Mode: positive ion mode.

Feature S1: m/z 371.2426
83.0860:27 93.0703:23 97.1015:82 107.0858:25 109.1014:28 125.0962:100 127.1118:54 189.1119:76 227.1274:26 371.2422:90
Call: Likely formula C20H34O6 ([M+H]+, ion C20H35O6+). Observed at 5.1 min.
Peak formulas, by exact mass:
- m/z 83.0860 C6H11+
- m/z 93.0703 C7H9+
- m/z 97.1015 C7H13+
- m/z 107.0858 C8H11+
- m/z 109.1014 C8H13+
- m/z 127.1118 C8H15O+
- m/z 189.1119 C9H17O4+
- m/z 227.1274 C12H19O4+
- m/z 371.2422 precursor

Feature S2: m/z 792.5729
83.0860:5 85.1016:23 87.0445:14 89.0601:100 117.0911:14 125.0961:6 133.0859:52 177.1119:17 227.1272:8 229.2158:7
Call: Small ions: 133.0859 C6H13O3+, 117.0911 C6H13O2+, 89.0601 C4H9O2+, 87.0445 C4H7O2+, 85.1016 C6H13+, 83.0860 C6H11+. No formula scored well. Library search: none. Observed at 5.2 min.

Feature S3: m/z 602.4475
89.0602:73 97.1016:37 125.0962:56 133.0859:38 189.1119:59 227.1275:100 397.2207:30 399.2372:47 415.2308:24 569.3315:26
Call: Tentative composition C29H64NO11+. Observed at 5.1 min.
Candidates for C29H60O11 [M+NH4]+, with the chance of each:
- CCCCCCCCCOCCOCCOCCOCCOCCOCCOCCOCCOCCOCCO, p=38%
- none of these, p=62%
Peak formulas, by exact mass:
- m/z 89.0602 C4H9O2+
- m/z 97.1016 C7H13+
- m/z 133.0859 C6H13O3+
- m/z 189.1119 C9H17O4+
- m/z 227.1275 C12H19O4+

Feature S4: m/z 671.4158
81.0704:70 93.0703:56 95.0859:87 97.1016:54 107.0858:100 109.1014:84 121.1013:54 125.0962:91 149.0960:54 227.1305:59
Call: Small ions: 149.0960 C10H13O+, 109.1014 C8H13+, 107.0858 C8H11+, 97.1016 C7H13+, 95.0859 C7H11+, 93.0703 C7H9+, 81.0704 C6H9+. No formula scored well. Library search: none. Observed at 5.2 min.

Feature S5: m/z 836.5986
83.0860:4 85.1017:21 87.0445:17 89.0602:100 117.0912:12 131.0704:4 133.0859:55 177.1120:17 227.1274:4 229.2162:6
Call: Tentatively CCCCCCCCCCOCCOCCOCCOCCOCCOCCOCCOCCOCCOCCOCCOCCOCCOCCOCCO or a related isomer (C40H82O16, [M+NH4]+). Class: Organooxygen compounds. Observed at 5.2 min.
Candidates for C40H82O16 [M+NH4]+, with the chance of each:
- CCCCCCCCCCOCCOCCOCCOCCOCCOCCOCCOCCOCCOCCOCCOCCOCCOCCOCCO, p=43%
- none of these, p=57%
Peak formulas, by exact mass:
- m/z 83.0860 C6H11+
- m/z 85.1017 C6H13+
- m/z 87.0445 C4H7O2+
- m/z 89.0602 C4H9O2+
- m/z 117.0912 C6H13O2+
- m/z 131.0704 C6H11O3+
- m/z 133.0859 C6H13O3+
- m/z 177.1120 C8H17O4+
- m/z 227.1274 C12H19O4+
- m/z 229.2162 C14H29O2+

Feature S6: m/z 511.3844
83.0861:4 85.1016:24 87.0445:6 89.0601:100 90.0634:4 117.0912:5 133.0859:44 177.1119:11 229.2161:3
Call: Tentative composition C26H55O9+. Observed at 5.2 min.
Candidates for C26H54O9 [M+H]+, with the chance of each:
- CCCCCCCCCCOCCOCCOCCOCCOCCOCCOCCOCCO, p=32%
- CC(C)CCCCCCCOCCOCCOCCOCCOCCOCCOCCOCCO, p=3%
- none of these, p=65%
Peak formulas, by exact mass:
- m/z 83.0861 C6H11+
- m/z 85.1016 C6H13+
- m/z 87.0445 C4H7O2+
- m/z 89.0601 C4H9O2+
- m/z 117.0912 C6H13O2+
- m/z 133.0859 C6H13O3+
- m/z 177.1119 C8H17O4+

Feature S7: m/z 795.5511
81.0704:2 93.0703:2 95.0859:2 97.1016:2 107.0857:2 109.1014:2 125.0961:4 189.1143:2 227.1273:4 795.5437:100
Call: Small ions: 109.1014 C8H13+, 107.0857 C8H11+, 97.1016 C7H13+, 95.0859 C7H11+, 93.0703 C7H9+, 81.0704 C6H9+. No formula scored well. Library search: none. Observed at 5.1 min.

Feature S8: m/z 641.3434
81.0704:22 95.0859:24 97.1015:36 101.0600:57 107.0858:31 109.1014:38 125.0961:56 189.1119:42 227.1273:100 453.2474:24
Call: Small ions: 109.1014 C8H13+, 107.0858 C8H11+, 101.0600 C5H9O2+, 97.1015 C7H13+, 95.0859 C7H11+, 81.0704 C6H9+. Tentative formulas, best first: C35H49N2O9+ (score 0.11, explains 96%). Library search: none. Observed at 5.1 min.

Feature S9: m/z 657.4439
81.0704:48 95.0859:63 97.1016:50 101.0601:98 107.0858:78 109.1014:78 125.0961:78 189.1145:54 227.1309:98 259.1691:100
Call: [M+H]+ of C32H64O13; best candidate, uncertain: CCCCCCCCCC(=O)OCCOCCOCCOCCOCCOCCOCCOCCOCCOCCOCCO. This scan alone may not settle the call. Observed at 5.1 min.
Candidates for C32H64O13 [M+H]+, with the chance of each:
- CCCCCCCCCC(=O)OCCOCCOCCOCCOCCOCCOCCOCCOCCOCCOCCO, p=53%
- none of these, p=47%
Peak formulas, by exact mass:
- m/z 81.0704 C6H9+
- m/z 95.0859 C7H11+
- m/z 97.1016 C7H13+
- m/z 101.0601 C5H9O2+
- m/z 107.0858 C8H11+
- m/z 109.1014 C8H13+
- m/z 259.1691 C17H23O2+

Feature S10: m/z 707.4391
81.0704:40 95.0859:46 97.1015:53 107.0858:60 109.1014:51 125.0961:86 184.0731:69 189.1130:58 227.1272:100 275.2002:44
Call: Small ions: 109.1014 C8H13+, 107.0858 C8H11+, 97.1015 C7H13+, 95.0859 C7H11+, 81.0704 C6H9+. Tentative formulas, best first: C39H63O11+ (score 0.12, explains 100%). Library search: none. Observed at 5.2 min.

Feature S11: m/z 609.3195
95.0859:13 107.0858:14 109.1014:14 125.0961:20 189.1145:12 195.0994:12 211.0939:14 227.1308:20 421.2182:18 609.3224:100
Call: Small ions: 109.1014 C8H13+, 107.0858 C8H11+, 95.0859 C7H11+. No formula scored well. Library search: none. Observed at 5.1 min.

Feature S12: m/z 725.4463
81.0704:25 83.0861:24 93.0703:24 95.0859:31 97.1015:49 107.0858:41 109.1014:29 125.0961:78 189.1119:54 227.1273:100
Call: Tentative formulas, best first: C39H65O12+ (score 0.83, explains 96%). Top candidate: [M+H]+ of C39H64O12. If C39H65O12+: peaks explained: 227.1273 C12H19O4+, 189.1119 C9H17O4+, 109.1014 C8H13+, 107.0858 C8H11+, 97.1015 C7H13+, 95.0859 C7H11+, 93.0703 C7H9+, 83.0861 C6H11+, 81.0704 C6H9+. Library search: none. Observed at 5.2 min.

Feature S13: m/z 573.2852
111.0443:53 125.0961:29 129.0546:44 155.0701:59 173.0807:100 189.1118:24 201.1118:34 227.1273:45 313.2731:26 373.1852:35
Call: Small ions: 129.0546 C6H9O3+, 111.0443 C6H7O2+. Tentative formulas, best first: C35H41O7+ (score 0.49, explains 94%). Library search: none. Observed at 5.1 min.

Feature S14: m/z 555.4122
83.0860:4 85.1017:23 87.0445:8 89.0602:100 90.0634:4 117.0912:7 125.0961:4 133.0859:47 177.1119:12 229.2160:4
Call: Small ions: 133.0859 C6H13O3+, 117.0912 C6H13O2+, 89.0602 C4H9O2+, 87.0445 C4H7O2+, 85.1017 C6H13+. No formula scored well. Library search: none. Observed at 5.2 min.

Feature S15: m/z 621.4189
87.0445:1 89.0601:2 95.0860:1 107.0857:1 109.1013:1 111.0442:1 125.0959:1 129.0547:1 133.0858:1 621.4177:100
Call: Tentatively CCCCCCCCCCOCCOCCOCCOCCOCCOCCOCCOCCOCCOCCO or a related isomer (C30H62O11, [M+Na]+). Class: Organooxygen compounds. Another ion of the same compound would help confirm this. Observed at 5.2 min.
Peak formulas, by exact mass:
- m/z 87.0445 C4H7O2+
- m/z 89.0601 C4H9O2+
- m/z 95.0860 C7H11+
- m/z 107.0857 C8H11+
- m/z 109.1013 C8H13+
- m/z 111.0442 C6H7O2+
- m/z 129.0547 C6H9O3+
- m/z 133.0858 C6H13O3+
- m/z 621.4177 precursor

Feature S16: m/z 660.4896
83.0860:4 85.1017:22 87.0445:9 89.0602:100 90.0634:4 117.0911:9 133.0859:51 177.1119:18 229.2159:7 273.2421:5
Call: Tentatively CCCCCCCCCCOCCOCCOCCOCCOCCOCCOCCOCCOCCOCCOCCO or a related isomer (C32H66O12, [M+NH4]+). Class: Organooxygen compounds. Observed at 5.2 min.
Candidates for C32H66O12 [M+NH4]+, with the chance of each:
- CCCCCCCCCCOCCOCCOCCOCCOCCOCCOCCOCCOCCOCCOCCO, p=58%
- none of these, p=42%
Peak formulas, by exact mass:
- m/z 85.1017 C6H13+
- m/z 87.0445 C4H7O2+
- m/z 89.0602 C4H9O2+
- m/z 117.0911 C6H13O2+
- m/z 133.0859 C6H13O3+
- m/z 177.1119 C8H17O4+
- m/z 229.2159 C14H29O2+
- m/z 273.2421 C16H33O3+

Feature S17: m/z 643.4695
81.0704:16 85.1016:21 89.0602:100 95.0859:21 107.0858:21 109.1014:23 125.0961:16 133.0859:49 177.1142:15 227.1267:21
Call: Small ions: 133.0859 C6H13O3+, 109.1014 C8H13+, 107.0858 C8H11+, 95.0859 C7H11+, 89.0602 C4H9O2+, 85.1016 C6H13+, 81.0704 C6H9+. No formula scored well. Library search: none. Observed at 5.2 min.

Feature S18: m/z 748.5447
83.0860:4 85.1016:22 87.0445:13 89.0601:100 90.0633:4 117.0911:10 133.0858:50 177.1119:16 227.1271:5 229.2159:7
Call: Tentative composition C36H78NO14+. This scan alone may not settle the call. Observed at 5.2 min.
Candidates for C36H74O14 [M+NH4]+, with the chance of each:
- CCCCCCCCCCOCCOCCOCCOCCOCCOCCOCCOCCOCCOCCOCCOCCOCCO, p=24%
- none of these, p=76%
Peak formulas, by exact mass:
- m/z 83.0860 C6H11+
- m/z 85.1016 C6H13+
- m/z 87.0445 C4H7O2+
- m/z 89.0601 C4H9O2+
- m/z 117.0911 C6H13O2+
- m/z 133.0858 C6H13O3+
- m/z 177.1119 C8H17O4+
- m/z 227.1271 C12H19O4+
- m/z 229.2159 C14H29O2+

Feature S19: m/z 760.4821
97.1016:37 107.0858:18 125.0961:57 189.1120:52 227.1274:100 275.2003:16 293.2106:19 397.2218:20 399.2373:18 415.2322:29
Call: Likely formula C39H66O13 ([M+NH4]+, ion C39H70NO13+). Observed at 5.2 min.
Peak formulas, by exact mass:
- m/z 97.1016 C7H13+
- m/z 107.0858 C8H11+
- m/z 189.1120 C9H17O4+
- m/z 227.1274 C12H19O4+
- m/z 275.2003 C18H27O2+
- m/z 293.2106 C18H29O3+
- m/z 397.2218 C21H33O7+
- m/z 399.2373 C21H35O7+
- m/z 415.2322 C21H35O8+

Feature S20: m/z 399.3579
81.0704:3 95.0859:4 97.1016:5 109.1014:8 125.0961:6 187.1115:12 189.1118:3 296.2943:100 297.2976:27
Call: Likely pendecamaine, CCCCCCCCCCCCCCCC(=O)NCCC[N+](C)(C)CC(=O)[O-] or a close isomer (C23H46N2O3, [M+H]+). Class: Carboxylic acids and derivatives. Observed at 5.2 min.
Candidates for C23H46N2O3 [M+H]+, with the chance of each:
- pendecamaine, CCCCCCCCCCCCCCCC(=O)NCCC[N+](C)(C)CC(=O)[O-], p=79%
- none of these, p=21%
Peak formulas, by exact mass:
- m/z 97.1016 C7H13+
- m/z 109.1014 C8H13+
- m/z 187.1115 C13H15O+
- m/z 296.2943 C19H38NO+

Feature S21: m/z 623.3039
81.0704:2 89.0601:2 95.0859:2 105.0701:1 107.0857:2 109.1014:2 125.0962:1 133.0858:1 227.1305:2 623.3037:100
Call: Ion formula C30H48NaO12+; adduct and structure open. Class: Carboxylic acids and derivatives. Another ion of the same compound would help confirm this. Observed at 5.2 min.
Peak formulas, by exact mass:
- m/z 81.0704 C6H9+
- m/z 89.0601 C4H9O2+
- m/z 95.0859 C7H11+
- m/z 105.0701 C8H9+
- m/z 107.0857 C8H11+
- m/z 109.1014 C8H13+
- m/z 133.0858 C6H13O3+
- m/z 623.3037 precursor

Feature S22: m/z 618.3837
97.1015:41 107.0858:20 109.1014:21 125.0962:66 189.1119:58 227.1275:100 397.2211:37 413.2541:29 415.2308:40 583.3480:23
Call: Tentative composition C31H56NO11+. Observed at 5.1 min.
Peak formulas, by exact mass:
- m/z 97.1015 C7H13+
- m/z 107.0858 C8H11+
- m/z 109.1014 C8H13+
- m/z 189.1119 C9H17O4+
- m/z 227.1275 C12H19O4+
- m/z 397.2211 C21H33O7+
- m/z 413.2541 C22H37O7+
- m/z 415.2308 C21H35O8+
- m/z 583.3480 C31H51O10+

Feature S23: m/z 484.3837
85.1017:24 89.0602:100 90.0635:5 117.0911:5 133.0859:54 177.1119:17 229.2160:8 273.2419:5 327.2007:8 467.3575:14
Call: Tentatively CCCCCCCCCCOCCOCCOCCOCCOCCOCCOCCO or a related isomer (C24H50O8, [M+NH4]+). Class: Organooxygen compounds. Observed at 5.2 min.
Candidates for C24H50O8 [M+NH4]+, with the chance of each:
- CCCCCCCCCCOCCOCCOCCOCCOCCOCCOCCO, p=51%
- none of these, p=49%
Peak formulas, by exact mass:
- m/z 85.1017 C6H13+
- m/z 89.0602 C4H9O2+
- m/z 117.0911 C6H13O2+
- m/z 133.0859 C6H13O3+
- m/z 177.1119 C8H17O4+
- m/z 229.2160 C14H29O2+
- m/z 327.2007 C14H31O8+
- m/z 467.3575 C24H51O8+

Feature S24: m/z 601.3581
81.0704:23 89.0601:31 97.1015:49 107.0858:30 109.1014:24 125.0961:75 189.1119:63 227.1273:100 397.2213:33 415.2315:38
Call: Tentative composition C31H53O11+. Another ion of the same compound would help confirm this. Observed at 5.1 min.
Peak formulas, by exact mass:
- m/z 81.0704 C6H9+
- m/z 89.0601 C4H9O2+
- m/z 97.1015 C7H13+
- m/z 107.0858 C8H11+
- m/z 109.1014 C8H13+
- m/z 189.1119 C9H17O4+
- m/z 227.1273 C12H19O4+
- m/z 397.2213 C21H33O7+
- m/z 415.2315 C21H35O8+

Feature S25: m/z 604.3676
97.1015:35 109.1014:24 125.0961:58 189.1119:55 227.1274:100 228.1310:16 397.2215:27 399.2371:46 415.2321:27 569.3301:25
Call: Tentative composition C30H54NO11+. Observed at 5.1 min.
Peak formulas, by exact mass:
- m/z 97.1015 C7H13+
- m/z 109.1014 C8H13+
- m/z 189.1119 C9H17O4+
- m/z 227.1274 C12H19O4+
- m/z 397.2215 C21H33O7+
- m/z 399.2371 C21H35O7+
- m/z 415.2321 C21H35O8+
- m/z 569.3301 C30H49O10+

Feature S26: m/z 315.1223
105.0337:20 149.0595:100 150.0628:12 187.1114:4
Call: Likely Diethylene glycol dibenzoate, O=C(OCCOCCOC(=O)c1ccccc1)c1ccccc1 or a close isomer (C18H18O5, [M+H]+). Observed at 5.1 min.
Candidates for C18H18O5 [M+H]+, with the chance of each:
- Diethylene glycol dibenzoate, O=C(OCCOCCOC(=O)c1ccccc1)c1ccccc1, p=42%
- none of these, p=58%
Peak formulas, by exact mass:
- m/z 105.0337 C7H5O+
- m/z 149.0595 C9H9O2+
- m/z 187.1114 C13H15O+

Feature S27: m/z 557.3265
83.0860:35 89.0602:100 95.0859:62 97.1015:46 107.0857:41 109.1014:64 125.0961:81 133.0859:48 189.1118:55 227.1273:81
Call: Small ions: 133.0859 C6H13O3+, 109.1014 C8H13+, 107.0857 C8H11+, 97.1015 C7H13+, 95.0859 C7H11+, 89.0602 C4H9O2+, 83.0860 C6H11+. No formula scored well. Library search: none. Observed at 5.2 min.

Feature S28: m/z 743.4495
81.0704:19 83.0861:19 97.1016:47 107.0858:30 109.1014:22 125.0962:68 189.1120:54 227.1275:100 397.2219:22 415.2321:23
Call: Small ions: 109.1014 C8H13+, 107.0858 C8H11+, 97.1016 C7H13+, 83.0861 C6H11+, 81.0704 C6H9+. Tentative formulas, best first: C46H63O8+ (score 0.34, explains 93%). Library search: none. Observed at 5.2 min.

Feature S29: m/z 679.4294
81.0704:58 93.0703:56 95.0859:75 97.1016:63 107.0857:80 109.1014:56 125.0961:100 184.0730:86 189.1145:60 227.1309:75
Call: Small ions: 109.1014 C8H13+, 107.0857 C8H11+, 97.1016 C7H13+, 95.0859 C7H11+, 93.0703 C7H9+, 81.0704 C6H9+. No formula scored well. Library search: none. Observed at 5.2 min.

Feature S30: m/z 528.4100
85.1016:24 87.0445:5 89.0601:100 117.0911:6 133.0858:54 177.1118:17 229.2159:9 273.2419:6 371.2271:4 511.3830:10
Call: Tentatively CCCCCCCCCCOCCOCCOCCOCCOCCOCCOCCOCCO or a related isomer (C26H54O9, [M+NH4]+). Class: Organooxygen compounds. Observed at 5.2 min.
Candidates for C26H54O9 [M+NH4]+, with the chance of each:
- CCCCCCCCCCOCCOCCOCCOCCOCCOCCOCCOCCO, p=57%
- none of these, p=43%
Peak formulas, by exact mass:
- m/z 85.1016 C6H13+
- m/z 87.0445 C4H7O2+
- m/z 89.0601 C4H9O2+
- m/z 117.0911 C6H13O2+
- m/z 133.0858 C6H13O3+
- m/z 177.1118 C8H17O4+
- m/z 229.2159 C14H29O2+
- m/z 273.2419 C16H33O3+
- m/z 371.2271 C16H35O9+
- m/z 511.3830 C26H55O9+

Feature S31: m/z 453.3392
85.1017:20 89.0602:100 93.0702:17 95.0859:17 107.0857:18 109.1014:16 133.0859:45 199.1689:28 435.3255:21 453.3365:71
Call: Small ions: 133.0859 C6H13O3+, 109.1014 C8H13+, 107.0857 C8H11+, 95.0859 C7H11+, 93.0702 C7H9+, 89.0602 C4H9O2+, 85.1017 C6H13+. No formula scored well. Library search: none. Observed at 5.1 min.

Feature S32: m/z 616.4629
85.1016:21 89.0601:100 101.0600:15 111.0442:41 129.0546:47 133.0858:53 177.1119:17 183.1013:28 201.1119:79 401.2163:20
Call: Likely formula C30H62O11 ([M+NH4]+, ion C30H66NO11+). This scan alone may not settle the call. Observed at 5.2 min.
Candidates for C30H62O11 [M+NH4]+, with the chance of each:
- CCCCCCCCCCOCCOCCOCCOCCOCCOCCOCCOCCOCCOCCO, p=31%
- none of these, p=69%
Peak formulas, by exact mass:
- m/z 85.1016 C6H13+
- m/z 89.0601 C4H9O2+
- m/z 101.0600 C5H9O2+
- m/z 111.0442 C6H7O2+
- m/z 129.0546 C6H9O3+
- m/z 133.0858 C6H13O3+
- m/z 177.1119 C8H17O4+
- m/z 183.1013 C10H15O3+
- m/z 201.1119 C10H17O4+

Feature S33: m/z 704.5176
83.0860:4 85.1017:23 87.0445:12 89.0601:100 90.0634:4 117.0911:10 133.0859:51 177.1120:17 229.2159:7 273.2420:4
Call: Tentatively CCCCCCCCCCOCCOCCOCCOCCOCCOCCOCCOCCOCCOCCOCCOCCO or a related isomer (C34H70O13, [M+NH4]+). Class: Organooxygen compounds. Observed at 5.2 min.
Candidates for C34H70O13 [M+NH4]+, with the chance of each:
- CCCCCCCCCCOCCOCCOCCOCCOCCOCCOCCOCCOCCOCCOCCOCCO, p=54%
- none of these, p=46%
Peak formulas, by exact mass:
- m/z 83.0860 C6H11+
- m/z 85.1017 C6H13+
- m/z 87.0445 C4H7O2+
- m/z 89.0601 C4H9O2+
- m/z 117.0911 C6H13O2+
- m/z 133.0859 C6H13O3+
- m/z 177.1120 C8H17O4+
- m/z 229.2159 C14H29O2+
- m/z 273.2420 C16H33O3+

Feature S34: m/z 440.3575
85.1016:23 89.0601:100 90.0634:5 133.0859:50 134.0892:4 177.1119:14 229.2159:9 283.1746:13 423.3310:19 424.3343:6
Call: Tentatively CCCCCCCCCCOCCOCCOCCOCCOCCOCCO or a related isomer (C22H46O7, [M+NH4]+). Class: Organooxygen compounds. Observed at 5.2 min.
Candidates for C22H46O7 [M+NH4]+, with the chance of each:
- CCCCCCCCCCOCCOCCOCCOCCOCCOCCO, p=40%
- CC(C)CCCCCCCOCCOCCOCCOCCOCCOCCO, p=6%
- none of these, p=54%
Peak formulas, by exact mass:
- m/z 85.1016 C6H13+
- m/z 89.0601 C4H9O2+
- m/z 133.0859 C6H13O3+
- m/z 177.1119 C8H17O4+
- m/z 229.2159 C14H29O2+
- m/z 283.1746 C12H27O7+
- m/z 423.3310 C22H47O7+

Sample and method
Listed for the study as a whole: Homo sapiens, environmental samples
Instrument: Orbitrap (Q-Exactive)
Study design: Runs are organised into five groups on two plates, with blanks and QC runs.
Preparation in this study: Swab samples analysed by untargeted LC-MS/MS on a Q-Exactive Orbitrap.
Material: swab
